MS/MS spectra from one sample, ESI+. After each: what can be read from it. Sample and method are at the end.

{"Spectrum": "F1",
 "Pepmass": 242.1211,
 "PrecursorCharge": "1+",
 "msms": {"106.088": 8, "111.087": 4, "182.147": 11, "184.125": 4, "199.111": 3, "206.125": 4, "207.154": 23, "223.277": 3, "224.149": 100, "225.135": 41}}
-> Best ion formula, uncertain: C12H20NO2S+. A better scan would help confirm this. Some main peaks are unassigned, so the spectrum may be mixed. tR 0.1 min.

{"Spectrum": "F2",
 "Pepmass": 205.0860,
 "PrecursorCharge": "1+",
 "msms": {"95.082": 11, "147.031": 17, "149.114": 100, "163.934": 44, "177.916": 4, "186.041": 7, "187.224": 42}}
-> Best ion formula, uncertain: C12H13O3+. A better scan would help confirm this. Some main peaks are unassigned, so the spectrum may be mixed. tR 0.2 min.

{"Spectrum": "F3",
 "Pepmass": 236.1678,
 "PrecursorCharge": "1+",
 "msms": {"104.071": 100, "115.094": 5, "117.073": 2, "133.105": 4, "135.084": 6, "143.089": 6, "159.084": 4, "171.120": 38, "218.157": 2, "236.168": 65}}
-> Formula candidates: C11H26NO2S+ (89% of fragment height). If right, neutral C11H25NO2S, [M+H]+. Under C11H26NO2S+: fragment formulas: 171.120 C10H19S+, 143.089 C8H15S+, 135.084 C6H15OS+, 133.105 C7H17S+, 104.071 C4H10NO2+. tR 0.4 min.

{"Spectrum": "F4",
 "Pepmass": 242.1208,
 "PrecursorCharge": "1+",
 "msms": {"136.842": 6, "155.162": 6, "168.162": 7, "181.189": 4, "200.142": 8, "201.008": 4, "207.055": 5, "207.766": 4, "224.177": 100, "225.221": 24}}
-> Best ion formula, uncertain: C12H20NO2S+. A better scan would help confirm this. Some main peaks are unassigned, so the spectrum may be mixed. tR 0.5 min.

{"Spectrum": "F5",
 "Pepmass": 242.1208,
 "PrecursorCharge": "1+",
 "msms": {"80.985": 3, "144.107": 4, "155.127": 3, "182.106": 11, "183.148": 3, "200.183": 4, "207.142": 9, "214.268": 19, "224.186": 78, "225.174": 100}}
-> Best ion formula, uncertain: C12H20NO2S+. A better scan would help confirm this. Some main peaks are unassigned, so the spectrum may be mixed. tR 0.9 min.

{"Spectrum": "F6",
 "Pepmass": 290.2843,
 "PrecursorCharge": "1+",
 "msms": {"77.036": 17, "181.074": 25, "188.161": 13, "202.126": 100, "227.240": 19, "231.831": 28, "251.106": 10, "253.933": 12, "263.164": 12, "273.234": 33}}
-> Best ion formula, uncertain: C20H36N+. A better scan would help confirm this. Some main peaks are unassigned, so the spectrum may be mixed. tR 1.0 min.

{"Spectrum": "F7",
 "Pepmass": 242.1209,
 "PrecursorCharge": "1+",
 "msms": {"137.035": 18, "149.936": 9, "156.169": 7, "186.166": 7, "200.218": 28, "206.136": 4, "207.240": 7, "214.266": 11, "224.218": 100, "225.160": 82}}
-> Best ion formula, uncertain: C12H20NO2S+. A better scan would help confirm this. Some main peaks are unassigned, so the spectrum may be mixed. tR 1.3 min.

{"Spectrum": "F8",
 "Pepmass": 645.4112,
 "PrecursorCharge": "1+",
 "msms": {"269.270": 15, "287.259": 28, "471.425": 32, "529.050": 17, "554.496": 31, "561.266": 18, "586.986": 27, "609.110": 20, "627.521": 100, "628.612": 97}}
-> The ion is C36H57N2O8+. This ion alone may not settle the call. Some main peaks are unassigned, so the spectrum may be mixed. tR 1.3 min.

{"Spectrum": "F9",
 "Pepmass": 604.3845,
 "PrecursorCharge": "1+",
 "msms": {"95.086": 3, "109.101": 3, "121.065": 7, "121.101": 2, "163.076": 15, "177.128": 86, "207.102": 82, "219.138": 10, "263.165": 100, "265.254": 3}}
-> [M+NH4]+ of C34H50O8, probably Cc1cc(CCC(=O)OCCOCCOCCOC(=O)CCc2cc(C)c(O)c(C(C)(C)C)c2)cc(C(C)(C)C)c1O. Class: Benzene and substituted derivatives. (p = 0.82). tR 1.4 min.
Peak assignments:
121.065: C8H9O+
163.076: C10H11O2+
177.128: C12H17O+ from *Cc1cc(C)c(O)c(C(C)(C)C)c1
207.102: C12H15O3+
219.138: C14H19O2+ from *C(=O)CCc1cc(C)c(O)c(C(C)(C)C)c1
263.165: C16H23O3+ from *CCOC(=O)CCc1cc(C)c(O)c(C(C)(C)C)c1
Possible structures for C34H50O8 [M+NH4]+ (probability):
Cc1cc(CCC(=O)OCCOCCOCCOC(=O)CCc2cc(C)c(O)c(C(C)(C)C)c2)cc(C(C)(C)C)c1O: 0.82
something else: 0.18

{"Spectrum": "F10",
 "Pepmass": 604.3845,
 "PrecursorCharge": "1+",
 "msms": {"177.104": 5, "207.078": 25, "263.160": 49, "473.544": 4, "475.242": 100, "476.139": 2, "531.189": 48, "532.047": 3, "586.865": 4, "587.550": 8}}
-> The ion is C34H54NO8+. A better scan would help confirm this. Some main peaks are unassigned, so the spectrum may be mixed. tR 1.4 min.

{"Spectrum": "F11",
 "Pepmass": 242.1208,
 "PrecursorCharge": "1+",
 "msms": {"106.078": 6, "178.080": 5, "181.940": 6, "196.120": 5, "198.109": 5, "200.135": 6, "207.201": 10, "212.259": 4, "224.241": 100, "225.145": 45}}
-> Best ion formula, uncertain: C12H20NO2S+. A better scan would help confirm this. Some main peaks are unassigned, so the spectrum may be mixed. tR 1.5 min.

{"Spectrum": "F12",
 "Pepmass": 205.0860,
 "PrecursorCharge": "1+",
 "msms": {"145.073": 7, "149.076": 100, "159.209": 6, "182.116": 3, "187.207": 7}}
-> Likely inorganic or metal-containing ion. A better scan would help confirm this. (p = 0.78). tR 1.5 min.

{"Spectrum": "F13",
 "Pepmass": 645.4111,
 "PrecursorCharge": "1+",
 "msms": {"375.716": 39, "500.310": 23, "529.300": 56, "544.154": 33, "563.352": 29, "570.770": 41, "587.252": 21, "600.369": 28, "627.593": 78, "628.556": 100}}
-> The ion is C36H57N2O8+. This ion alone may not settle the call. Some main peaks are unassigned, so the spectrum may be mixed. tR 1.5 min.

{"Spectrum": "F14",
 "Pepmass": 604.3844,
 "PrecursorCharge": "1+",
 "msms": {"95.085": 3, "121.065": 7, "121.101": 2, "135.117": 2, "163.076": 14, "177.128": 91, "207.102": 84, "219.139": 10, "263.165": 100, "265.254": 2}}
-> [M+NH4]+ of C34H50O8, probably Cc1cc(CCC(=O)OCCOCCOCCOC(=O)CCc2cc(C)c(O)c(C(C)(C)C)c2)cc(C(C)(C)C)c1O. (p = 0.82). tR 1.5 min.
Peak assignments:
121.065: C8H9O+
163.076: C10H11O2+
177.128: C12H17O+ from *Cc1cc(C)c(O)c(C(C)(C)C)c1
207.102: C12H15O3+
219.139: C14H19O2+ from *C(=O)CCc1cc(C)c(O)c(C(C)(C)C)c1
263.165: C16H23O3+ from *CCOC(=O)CCc1cc(C)c(O)c(C(C)(C)C)c1
Possible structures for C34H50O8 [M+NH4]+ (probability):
Cc1cc(CCC(=O)OCCOCCOCCOC(=O)CCc2cc(C)c(O)c(C(C)(C)C)c2)cc(C(C)(C)C)c1O: 0.82
something else: 0.18

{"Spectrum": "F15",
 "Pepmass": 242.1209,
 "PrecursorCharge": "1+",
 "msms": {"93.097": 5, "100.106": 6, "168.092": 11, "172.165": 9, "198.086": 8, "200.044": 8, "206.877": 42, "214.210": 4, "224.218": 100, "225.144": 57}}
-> Best ion formula, uncertain: C12H20NO2S+. A better scan would help confirm this. Some main peaks are unassigned, so the spectrum may be mixed. tR 1.6 min.

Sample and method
Species: Homo sapiens
Acquired on: LTQ Orbitrap Velos
Run details: material: cultured cells (lipid extract); strain: Huh7 cell line; dose: 30 uM; time: 72 h; method: positive ion mode lipidomics, LC-MS/MS
Project: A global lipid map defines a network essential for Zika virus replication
Tags: lipidomics, Zika virus
MassIVE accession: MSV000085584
